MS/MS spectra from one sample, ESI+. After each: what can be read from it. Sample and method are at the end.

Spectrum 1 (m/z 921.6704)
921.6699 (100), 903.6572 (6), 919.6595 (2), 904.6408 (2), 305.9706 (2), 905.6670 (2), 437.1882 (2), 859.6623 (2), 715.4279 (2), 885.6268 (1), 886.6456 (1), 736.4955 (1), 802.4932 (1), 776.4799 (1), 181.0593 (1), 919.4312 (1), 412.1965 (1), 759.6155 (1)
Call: Losses from the precursor: NH3 to 904.6408, H2O to 903.6572, C6H10O5 to 759.6155. Retention 6.7 min.

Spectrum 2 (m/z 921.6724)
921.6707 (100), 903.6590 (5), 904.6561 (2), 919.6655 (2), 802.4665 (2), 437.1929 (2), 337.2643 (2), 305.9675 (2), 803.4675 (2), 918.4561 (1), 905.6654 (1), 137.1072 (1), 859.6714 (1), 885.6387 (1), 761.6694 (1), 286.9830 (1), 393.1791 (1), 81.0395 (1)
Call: Losses from the precursor: H2O to 903.6590. By mass alone: 137.1072 C8H13N2+. Retention 6.7 min.

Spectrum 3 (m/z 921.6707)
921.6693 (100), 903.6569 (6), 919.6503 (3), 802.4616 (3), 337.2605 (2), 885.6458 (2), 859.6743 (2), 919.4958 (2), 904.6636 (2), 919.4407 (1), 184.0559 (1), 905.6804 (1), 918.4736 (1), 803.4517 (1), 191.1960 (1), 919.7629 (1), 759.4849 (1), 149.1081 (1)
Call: Losses from the precursor: H2O to 903.6569, 2 H2O to 885.6458. Retention 6.8 min.

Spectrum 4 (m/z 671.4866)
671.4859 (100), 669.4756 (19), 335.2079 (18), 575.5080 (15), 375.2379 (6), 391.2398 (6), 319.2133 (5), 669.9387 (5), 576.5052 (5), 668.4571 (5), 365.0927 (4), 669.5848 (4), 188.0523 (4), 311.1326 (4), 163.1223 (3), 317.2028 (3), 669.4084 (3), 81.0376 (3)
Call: By mass alone: 163.1223 C10H15N2+. Retention 6.8 min.

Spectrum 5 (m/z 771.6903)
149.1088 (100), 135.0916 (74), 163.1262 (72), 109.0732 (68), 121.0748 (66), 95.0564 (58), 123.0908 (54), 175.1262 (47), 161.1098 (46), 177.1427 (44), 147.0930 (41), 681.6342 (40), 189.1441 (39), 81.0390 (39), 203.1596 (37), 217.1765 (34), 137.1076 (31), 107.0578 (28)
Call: By mass alone: 137.1076 C8H13N2+, 135.0916 C8H11N2+. Retention 6.9 min.

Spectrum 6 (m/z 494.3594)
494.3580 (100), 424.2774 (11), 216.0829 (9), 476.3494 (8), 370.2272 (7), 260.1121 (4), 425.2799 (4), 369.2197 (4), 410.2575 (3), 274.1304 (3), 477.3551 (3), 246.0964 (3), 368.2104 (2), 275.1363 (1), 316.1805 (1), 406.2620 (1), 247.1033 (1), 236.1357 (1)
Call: Losses from the precursor: H2O to 476.3494. Retention 7.0 min.

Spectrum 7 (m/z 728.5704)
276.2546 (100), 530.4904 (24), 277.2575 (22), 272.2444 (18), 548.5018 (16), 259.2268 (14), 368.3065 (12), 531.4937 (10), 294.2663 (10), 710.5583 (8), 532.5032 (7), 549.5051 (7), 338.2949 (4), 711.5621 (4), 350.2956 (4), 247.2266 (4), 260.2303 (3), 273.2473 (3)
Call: Tentatively the lipid HexCer 35:2;O3 (C41H77NO9, [M+H]+). This scan alone may not settle the call. Retention 7.1 min.
Fragment ions: 259.2268: C15H31O3+ | 276.2546: C15H34NO3+ | 368.3065: C26H40O+• | 548.5018: C35H66NO3+ (C6H12O6 lost) | 710.5583: C41H76NO8+ (H2O lost)

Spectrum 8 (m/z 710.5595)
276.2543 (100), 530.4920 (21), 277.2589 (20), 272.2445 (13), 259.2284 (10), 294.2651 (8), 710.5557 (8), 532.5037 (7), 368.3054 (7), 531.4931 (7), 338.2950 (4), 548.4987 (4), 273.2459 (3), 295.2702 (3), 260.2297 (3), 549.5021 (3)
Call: Probably HexCer 35:3;O2, C41H75NO8, as [M+H]+. This scan alone may not settle the call. Retention 7.1 min.
Fragment ions: 259.2284: C18H29N+• | 276.2543: C15H34NO3+ | 530.4920: C35H64NO2+ (C6H12O6 lost) | 710.5557: C41H76NO8+ (precursor)

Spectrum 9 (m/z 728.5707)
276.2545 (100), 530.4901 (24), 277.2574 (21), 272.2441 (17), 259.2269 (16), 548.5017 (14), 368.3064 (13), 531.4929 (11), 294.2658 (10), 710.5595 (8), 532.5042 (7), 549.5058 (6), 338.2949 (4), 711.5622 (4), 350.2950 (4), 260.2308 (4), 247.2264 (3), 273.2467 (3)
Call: Tentatively the lipid HexCer 35:2;O3 (C41H77NO9, [M+H]+). This scan alone may not settle the call. Retention 7.1 min.
Fragment ions: 259.2269: C15H31O3+ | 276.2545: C15H34NO3+ | 368.3064: C26H40O+• | 548.5017: C35H66NO3+ (C6H12O6 lost) | 710.5595: C41H76NO8+ (H2O lost)

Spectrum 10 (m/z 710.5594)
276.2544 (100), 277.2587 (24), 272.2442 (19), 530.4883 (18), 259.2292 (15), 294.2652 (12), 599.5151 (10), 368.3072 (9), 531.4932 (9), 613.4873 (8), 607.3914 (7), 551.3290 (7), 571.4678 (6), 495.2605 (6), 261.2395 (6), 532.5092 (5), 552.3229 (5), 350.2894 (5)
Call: Probably HexCer 35:3;O2, C41H75NO8, as [M+H]+. This scan alone may not settle the call. Retention 7.1 min.
Fragment ions: 259.2292: C18H29N+• | 276.2544: C15H34NO3+ | 350.2894: C18H40NO5+ | 532.5092: C35H66NO2+ (C6H10O6 lost)

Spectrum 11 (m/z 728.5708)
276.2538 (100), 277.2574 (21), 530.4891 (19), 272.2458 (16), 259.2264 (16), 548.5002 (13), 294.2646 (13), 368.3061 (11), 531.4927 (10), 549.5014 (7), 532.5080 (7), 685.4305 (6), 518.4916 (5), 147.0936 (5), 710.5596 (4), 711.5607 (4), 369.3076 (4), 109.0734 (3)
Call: Tentatively the lipid HexCer 35:2;O3 (C41H77NO9, [M+H]+). This scan alone may not settle the call. Retention 7.2 min.
Fragment ions: 259.2264: C15H31O3+ | 276.2538: C15H34NO3+ | 368.3061: C26H40O+• | 518.4916: C34H64NO2+ | 531.4927: C39H63+ (C2H15NO9 lost) | 532.5080: C35H66NO2+ (C6H12O7 lost) | 549.5014: C39H65O+ (C2H13NO8 lost) | 710.5596: C41H76NO8+ (H2O lost)

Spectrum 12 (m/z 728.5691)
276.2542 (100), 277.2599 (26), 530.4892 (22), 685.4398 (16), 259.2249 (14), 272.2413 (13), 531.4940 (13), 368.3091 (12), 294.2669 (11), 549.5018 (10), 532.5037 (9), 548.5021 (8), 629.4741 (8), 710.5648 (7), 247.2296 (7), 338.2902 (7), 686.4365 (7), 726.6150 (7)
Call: Ion C41H78NO9+, likely [M+H]+ of C41H77NO9; structure open. This scan alone may not settle the call. Retention 7.2 min.
Fragment ions: 276.2542: C15H34NO3+ | 368.3091: C26H40O+• | 531.4940: C39H63+ (C2H15NO9 lost) | 548.5021: C35H66NO3+ (C6H12O6 lost) | 549.5018: C39H65O+ (C2H13NO8 lost) | 629.4741: C39H65O6+ (C2H13NO3 lost)

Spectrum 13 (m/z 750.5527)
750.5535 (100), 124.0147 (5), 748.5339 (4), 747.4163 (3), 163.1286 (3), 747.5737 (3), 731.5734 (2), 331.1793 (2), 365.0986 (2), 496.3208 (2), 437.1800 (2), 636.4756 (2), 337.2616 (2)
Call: Ion formula probably C41H77NNaO9+. This scan alone may not settle the call. Retention 7.2 min.

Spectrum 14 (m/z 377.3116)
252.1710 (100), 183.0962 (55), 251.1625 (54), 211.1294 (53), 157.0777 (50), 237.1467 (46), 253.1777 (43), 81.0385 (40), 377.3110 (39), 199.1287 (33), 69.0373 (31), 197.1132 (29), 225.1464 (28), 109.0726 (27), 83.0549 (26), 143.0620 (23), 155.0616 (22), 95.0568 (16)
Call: Not annotated. Retention 7.3 min.

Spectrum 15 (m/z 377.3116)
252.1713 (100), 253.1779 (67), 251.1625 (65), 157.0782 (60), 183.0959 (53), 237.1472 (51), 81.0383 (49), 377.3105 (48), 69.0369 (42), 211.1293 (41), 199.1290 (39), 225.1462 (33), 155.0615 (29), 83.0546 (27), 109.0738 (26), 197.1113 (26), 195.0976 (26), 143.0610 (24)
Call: Unassigned. Retention 7.3 min.

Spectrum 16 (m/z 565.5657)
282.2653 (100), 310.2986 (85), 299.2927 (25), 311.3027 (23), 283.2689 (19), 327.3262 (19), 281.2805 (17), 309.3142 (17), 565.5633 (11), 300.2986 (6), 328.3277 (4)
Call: Candidate ion formulas, none certain: C36H73N2O2+ 0.11. Retention 7.3 min.

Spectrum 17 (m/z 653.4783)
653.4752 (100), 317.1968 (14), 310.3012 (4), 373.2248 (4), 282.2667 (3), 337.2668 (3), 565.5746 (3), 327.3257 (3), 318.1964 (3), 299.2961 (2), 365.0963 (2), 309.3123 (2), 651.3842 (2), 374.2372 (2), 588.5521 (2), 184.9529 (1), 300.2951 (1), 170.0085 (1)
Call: By mass alone: 170.0085 C6H4NO5+. Retention 7.4 min.

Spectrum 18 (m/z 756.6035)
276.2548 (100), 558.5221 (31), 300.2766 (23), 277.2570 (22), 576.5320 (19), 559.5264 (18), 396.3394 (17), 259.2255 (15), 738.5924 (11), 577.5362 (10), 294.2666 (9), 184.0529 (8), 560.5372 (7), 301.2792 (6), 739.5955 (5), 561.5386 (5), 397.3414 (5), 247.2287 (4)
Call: Probably HexCer 37:2;O3, C43H81NO9, as [M+H]+. This scan alone may not settle the call. Retention 7.5 min.
Fragment ions: 259.2255: C15H31O3+ | 276.2548: C15H34NO3+ | 396.3394: C28H44O+• | 559.5264: C41H67+ (C2H15NO9 lost) | 560.5372: C37H70NO2+ (C6H12O7 lost) | 561.5386: C41H69+ (C2H13NO9 lost) | 576.5320: C37H70NO3+ (C6H12O6 lost) | 577.5362: C41H69O+ (C2H13NO8 lost)

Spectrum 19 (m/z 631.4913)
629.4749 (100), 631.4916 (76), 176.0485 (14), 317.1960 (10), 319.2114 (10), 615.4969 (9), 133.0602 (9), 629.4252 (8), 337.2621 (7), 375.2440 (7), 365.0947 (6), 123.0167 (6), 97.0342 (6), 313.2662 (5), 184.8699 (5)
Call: Candidate ion formulas, none certain: C34H67N2O8+ 0.52. If C34H67N2O8+: assigned ions: 337.2621 C23H33N2+, 319.2114 C16H31O6+, 317.1960 C16H29O6+, 133.0602 C4H9N2O3+. Retention 7.5 min.

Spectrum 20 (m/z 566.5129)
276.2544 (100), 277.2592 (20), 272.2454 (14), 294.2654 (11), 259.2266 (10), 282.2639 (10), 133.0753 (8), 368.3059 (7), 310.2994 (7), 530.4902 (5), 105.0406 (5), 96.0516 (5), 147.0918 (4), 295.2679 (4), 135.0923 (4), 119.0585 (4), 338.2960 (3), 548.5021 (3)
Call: Candidate ion formulas, none certain: C35H68NO4+ 0.53. If right, neutral C35H67NO4, [M+H]+. If C35H68NO4+: main product ions: 530.4902 C35H64NO2+, 276.2544 C15H34NO3+, 259.2266 C15H31O3+. Retention 7.7 min.

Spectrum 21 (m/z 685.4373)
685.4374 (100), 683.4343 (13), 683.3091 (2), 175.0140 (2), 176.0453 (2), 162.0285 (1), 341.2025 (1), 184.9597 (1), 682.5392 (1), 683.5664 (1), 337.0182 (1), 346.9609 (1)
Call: Ion formula probably C42H63NaO4P+. This ion alone may not settle the call. Retention 8.4 min.

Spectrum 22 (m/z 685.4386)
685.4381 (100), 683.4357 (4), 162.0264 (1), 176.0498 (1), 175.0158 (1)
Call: The ion is C42H63NaO4P+. This ion alone may not settle the call. Retention 8.5 min.

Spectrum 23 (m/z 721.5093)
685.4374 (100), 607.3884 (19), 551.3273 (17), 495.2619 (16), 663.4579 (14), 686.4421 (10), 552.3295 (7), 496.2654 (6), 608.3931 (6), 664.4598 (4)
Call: Ion formula probably C44H70N2O4P+. This ion alone may not settle the call. Much of the strong signal is not assigned to this ion. Retention 8.5 min.

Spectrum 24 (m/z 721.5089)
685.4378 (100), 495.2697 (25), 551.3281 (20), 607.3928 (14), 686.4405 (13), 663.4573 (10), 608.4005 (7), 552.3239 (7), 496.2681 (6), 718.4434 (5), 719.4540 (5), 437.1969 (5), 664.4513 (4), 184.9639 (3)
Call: Ion formula probably C44H70N2O4P+. This ion alone may not settle the call. Much of the strong signal is not assigned to this ion. Retention 8.5 min.

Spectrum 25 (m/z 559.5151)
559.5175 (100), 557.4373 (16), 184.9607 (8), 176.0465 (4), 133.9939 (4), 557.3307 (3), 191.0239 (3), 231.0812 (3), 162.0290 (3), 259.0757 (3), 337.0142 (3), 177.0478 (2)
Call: Reads as inorganic or metal-containing ion. This scan alone may not settle the call. Retention 8.5 min.

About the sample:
Organism or sample type: Gymnopilus ventricosus
MS platform: impact HD
Setting: wild collected, mushroom festival, rural
Material: mushroom fruiting body tissue
Extract: methanol
Dataset: Mount Pisgah Mushrooms 2019 Samples
